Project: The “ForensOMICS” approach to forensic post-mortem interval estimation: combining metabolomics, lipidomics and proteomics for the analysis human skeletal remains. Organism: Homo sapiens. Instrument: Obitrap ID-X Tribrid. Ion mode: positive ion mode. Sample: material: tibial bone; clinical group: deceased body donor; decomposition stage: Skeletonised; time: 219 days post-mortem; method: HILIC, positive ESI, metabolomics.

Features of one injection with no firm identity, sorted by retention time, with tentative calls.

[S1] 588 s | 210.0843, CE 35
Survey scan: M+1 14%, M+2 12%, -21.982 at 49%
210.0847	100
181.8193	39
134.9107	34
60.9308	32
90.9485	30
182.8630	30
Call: Ion formula C7H13N3NaO3+; adduct and structure open. This ion alone may not settle the call. Some main peaks are unassigned, so the spectrum may be mixed.

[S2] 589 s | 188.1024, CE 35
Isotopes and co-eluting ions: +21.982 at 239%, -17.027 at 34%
86.0597	100	C4H8NO+ loss of C3H6N2O2
188.1023	33	precursor
68.0492	23	C4H6N+ loss of C3H8N2O3
84.9987	21
60.9659	19
63.9024	18
Call: C7H14N3O3+; most likely C7H13N3O3 as [M+H]+. No structure assigned. Class: Carboxylic acids and derivatives. (p = 0.89).
Chance of each structure for C7H13N3O3 [M+H]+: 5-(3-methylguanidino)-2-oxopentanoate, CNC(=N)NCCCC(=O)C(=O)O, p=0.07 | NC1CC(O)CNC(=O)CNC1=O (in silico), p=0.04 | other, p=0.89

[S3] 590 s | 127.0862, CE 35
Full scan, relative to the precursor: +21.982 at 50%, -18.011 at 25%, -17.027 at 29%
85.0757	100	C4H9N2+ loss of C2H2O
58.0000	12
59.9874	12
Call: C6H11N2O+; most likely C6H10N2O as [M+H]+. No structure assigned. (p = 0.89)

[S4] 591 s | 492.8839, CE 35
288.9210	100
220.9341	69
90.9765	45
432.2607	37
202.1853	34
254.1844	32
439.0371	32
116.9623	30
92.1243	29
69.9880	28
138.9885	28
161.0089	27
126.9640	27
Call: Reads as inorganic or metal-containing ion. A better scan would help confirm this. (p = 0.78)

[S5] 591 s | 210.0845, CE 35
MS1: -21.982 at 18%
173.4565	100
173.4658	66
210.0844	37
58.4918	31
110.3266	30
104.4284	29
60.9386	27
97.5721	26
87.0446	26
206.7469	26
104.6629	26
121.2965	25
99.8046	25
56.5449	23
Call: Ion formula C7H13N3NaO3+; adduct and structure open. This ion alone may not settle the call. Some main peaks are unassigned, so the spectrum may be mixed.

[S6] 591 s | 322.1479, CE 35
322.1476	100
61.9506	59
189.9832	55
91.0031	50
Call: Best ion formula, uncertain: C12H21N5NaO4+. A better scan would help confirm this.

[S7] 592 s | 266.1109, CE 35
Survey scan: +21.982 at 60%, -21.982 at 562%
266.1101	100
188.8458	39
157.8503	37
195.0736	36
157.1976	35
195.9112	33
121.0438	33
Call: Best ion formula, uncertain: C10H17N3NaO4+. This ion alone may not settle the call. Some main peaks are unassigned, so the spectrum may be mixed.

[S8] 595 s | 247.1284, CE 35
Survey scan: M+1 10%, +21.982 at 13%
72.0805	100	C4H10N+ valine immonium
84.0441	71	C4H6NO+ loss of C6H13NO4
118.0858	38	C5H12NO2+ (*NC(C(=O)O)C(C)C)
184.0962	24	C9H14NO3+ loss of CH5NO2
130.0495	13	C5H8NO3+ (*C(=O)CCC(N)C(=O)O)
230.1018	11	C10H16NO5+ loss of NH3
55.0540	7	C4H7+ loss of C6H12N2O5
247.1283	7	precursor
156.1014	6	C8H14NO2+ loss of C2H5NO3
56.0493	4
Call: [M+H]+ of C10H18N2O5, probably gamma-glutamylvaline, CC(C)C(NC(=O)CCC(N)C(=O)O)C(=O)O. Class: Carboxylic acids and derivatives. (p = 0.71).
Chance of each structure for C10H18N2O5 [M+H]+: gamma-glutamylvaline, CC(C)C(NC(=O)CCC(N)C(=O)O)C(=O)O, p=0.71 | 2-amino-5-[[(1S)-1-carboxybutyl]amino]-5-oxopentanoic acid, CCCC(NC(=O)CCC(N)C(=O)O)C(=O)O, p=0.04 | other, p=0.25
